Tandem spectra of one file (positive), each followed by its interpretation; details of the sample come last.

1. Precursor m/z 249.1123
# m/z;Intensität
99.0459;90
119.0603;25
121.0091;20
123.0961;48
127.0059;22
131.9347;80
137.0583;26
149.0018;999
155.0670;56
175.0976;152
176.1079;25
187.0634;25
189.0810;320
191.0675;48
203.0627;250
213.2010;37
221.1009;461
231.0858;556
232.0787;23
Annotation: Composition C14H17O4+; not identified further. A better scan would help confirm this. Some main peaks are unassigned, so the spectrum may be mixed. Retention time: 354 s.

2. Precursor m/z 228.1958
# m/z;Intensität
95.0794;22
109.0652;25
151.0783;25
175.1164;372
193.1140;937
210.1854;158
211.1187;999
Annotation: Tentative composition C13H26NO2+. Some main peaks are unassigned, so the spectrum may be mixed. Retention time: 378 s.

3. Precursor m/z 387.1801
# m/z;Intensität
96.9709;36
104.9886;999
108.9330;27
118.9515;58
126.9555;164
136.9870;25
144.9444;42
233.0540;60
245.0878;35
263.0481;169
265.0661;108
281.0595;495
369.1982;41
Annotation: Tentative composition C22H27O6+. Another ion of the same compound would help confirm this. Some main peaks are unassigned, so the spectrum may be mixed. Retention time: 382 s.

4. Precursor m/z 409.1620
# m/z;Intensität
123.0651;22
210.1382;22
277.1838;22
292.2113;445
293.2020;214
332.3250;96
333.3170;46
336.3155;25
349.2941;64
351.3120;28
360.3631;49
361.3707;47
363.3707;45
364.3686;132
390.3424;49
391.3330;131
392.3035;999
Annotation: Tentative composition C22H26NaO6+. Another ion of the same compound would help confirm this. Retention time: 387 s.

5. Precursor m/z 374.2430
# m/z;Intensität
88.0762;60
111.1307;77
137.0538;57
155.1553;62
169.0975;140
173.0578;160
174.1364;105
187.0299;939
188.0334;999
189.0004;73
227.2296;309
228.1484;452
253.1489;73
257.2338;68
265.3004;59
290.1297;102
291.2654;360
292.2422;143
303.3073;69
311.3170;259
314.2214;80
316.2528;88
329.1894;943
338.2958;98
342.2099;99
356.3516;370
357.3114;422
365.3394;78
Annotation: Small ions: 169.0975 C8H13N2O2+, 88.0762 C4H10NO+. Retention time: 392 s.

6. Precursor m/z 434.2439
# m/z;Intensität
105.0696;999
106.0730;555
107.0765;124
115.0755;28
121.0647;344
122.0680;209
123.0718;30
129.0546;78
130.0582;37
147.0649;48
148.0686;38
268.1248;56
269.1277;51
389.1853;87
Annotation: Small ions: 129.0546 C6H9O3+, 121.0647 C8H9O+, 105.0696 C8H9+. Retention time: 408 s.

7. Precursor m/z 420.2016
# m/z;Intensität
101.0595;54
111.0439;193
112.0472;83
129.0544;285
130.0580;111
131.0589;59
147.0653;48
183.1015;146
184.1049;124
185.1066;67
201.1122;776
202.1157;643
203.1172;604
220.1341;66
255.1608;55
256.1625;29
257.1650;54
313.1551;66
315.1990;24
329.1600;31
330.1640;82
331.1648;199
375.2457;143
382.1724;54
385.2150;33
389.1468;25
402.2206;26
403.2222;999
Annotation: Tentative composition C22H30NO7+. Another ion of the same compound would help confirm this. Some main peaks are unassigned, so the spectrum may be mixed. Retention time: 425 s.

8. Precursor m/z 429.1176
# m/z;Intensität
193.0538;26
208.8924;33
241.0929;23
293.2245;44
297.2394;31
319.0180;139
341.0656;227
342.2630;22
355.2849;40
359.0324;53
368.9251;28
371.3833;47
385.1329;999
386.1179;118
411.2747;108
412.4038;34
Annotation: Composition C22H21O9+; not identified further. A better scan would help confirm this. Retention time: 431 s.

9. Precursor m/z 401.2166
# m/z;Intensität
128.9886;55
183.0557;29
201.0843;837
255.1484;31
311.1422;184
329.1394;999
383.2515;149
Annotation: Composition C20H33O8+; not identified further. A better scan would help confirm this. Some main peaks are unassigned, so the spectrum may be mixed. Retention time: 451 s.

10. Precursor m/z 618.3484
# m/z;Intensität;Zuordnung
101.0596;74;C5H9O2+
111.0440;261;C6H7O2+
129.0547;326;C6H9O3+
147.0653;59;C6H11O4+
183.1017;336;C10H15O3+
201.1123;999;C10H17O4+
255.1594;181;C14H23O4+
311.1492;70;C16H23O6+
329.1596;139;C16H25O7+
383.2067;61;C20H31O7+
401.2174;267;C20H33O8+
511.2540;22;
601.3224;33;
Annotation: [M+NH4]+ of C30H48O12, probably (AA-BD)3 cyclic, O=C1CCCCC(=O)OCCCCOC(=O)CCCCC(=O)OCCCCOC(=O)CCCCC(=O)OCCCCO1. Likely class: Carboxylic acids and derivatives. Estimated probability 0.82. Retention time: 535 s.
Ranked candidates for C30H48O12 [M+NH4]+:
- (AA-BD)3 cyclic, O=C1CCCCC(=O)OCCCCOC(=O)CCCCC(=O)OCCCCOC(=O)CCCCC(=O)OCCCCO1: 0.82
- something else: 0.18

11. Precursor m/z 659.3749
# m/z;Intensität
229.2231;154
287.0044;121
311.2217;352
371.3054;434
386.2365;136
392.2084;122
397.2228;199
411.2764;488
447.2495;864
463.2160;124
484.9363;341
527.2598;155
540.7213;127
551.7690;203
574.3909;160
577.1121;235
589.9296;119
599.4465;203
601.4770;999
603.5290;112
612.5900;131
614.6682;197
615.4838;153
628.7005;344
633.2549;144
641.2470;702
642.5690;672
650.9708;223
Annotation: Composition C32H55N2O12+; not identified further. Another ion of the same compound would help confirm this. Retention time: 540 s.

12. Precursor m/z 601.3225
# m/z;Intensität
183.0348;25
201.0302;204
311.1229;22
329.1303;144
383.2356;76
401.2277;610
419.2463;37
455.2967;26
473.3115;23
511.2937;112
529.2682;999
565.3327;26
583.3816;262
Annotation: Composition C30H49O12+; not identified further. A better scan would help confirm this. Retention time: 544 s.

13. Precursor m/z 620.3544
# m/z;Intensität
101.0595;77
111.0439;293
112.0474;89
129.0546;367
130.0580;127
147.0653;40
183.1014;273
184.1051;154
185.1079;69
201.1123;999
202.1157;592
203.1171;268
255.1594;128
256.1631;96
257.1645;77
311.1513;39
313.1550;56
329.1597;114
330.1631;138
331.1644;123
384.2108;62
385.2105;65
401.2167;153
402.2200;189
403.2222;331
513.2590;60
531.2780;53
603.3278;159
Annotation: Tentatively (AA-BD)3 cyclic, O=C1CCCCC(=O)OCCCCOC(=O)CCCCC(=O)OCCCCOC(=O)CCCCC(=O)OCCCCO1 (C30H48O12, [M+NH4]+). The selected precursor is its M+2 isotope peak. Estimated probability 0.54. Retention time: 545 s.

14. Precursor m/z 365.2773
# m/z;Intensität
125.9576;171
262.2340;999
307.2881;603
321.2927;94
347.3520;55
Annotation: Composition C19H38N2NaO3+; not identified further. A better scan would help confirm this. Retention time: 552 s.

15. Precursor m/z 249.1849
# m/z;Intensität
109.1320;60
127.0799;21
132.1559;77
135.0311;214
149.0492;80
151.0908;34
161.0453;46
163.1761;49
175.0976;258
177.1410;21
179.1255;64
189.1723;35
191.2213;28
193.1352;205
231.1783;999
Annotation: Composition C16H25O2+; not identified further. A better scan would help confirm this. Retention time: 557 s.

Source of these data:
Source: Homo sapiens
Acquired on: LTQ Orbitrap Velos
Preparation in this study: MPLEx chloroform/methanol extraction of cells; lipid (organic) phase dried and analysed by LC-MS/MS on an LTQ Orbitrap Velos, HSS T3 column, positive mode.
This injection: material: primary lung fibroblasts; method: lipidomics LC-MS/MS, positive mode, HSS T3, LTQ Orbitrap Velos; time: 48 h; treatment: mock infection (no virus)
Data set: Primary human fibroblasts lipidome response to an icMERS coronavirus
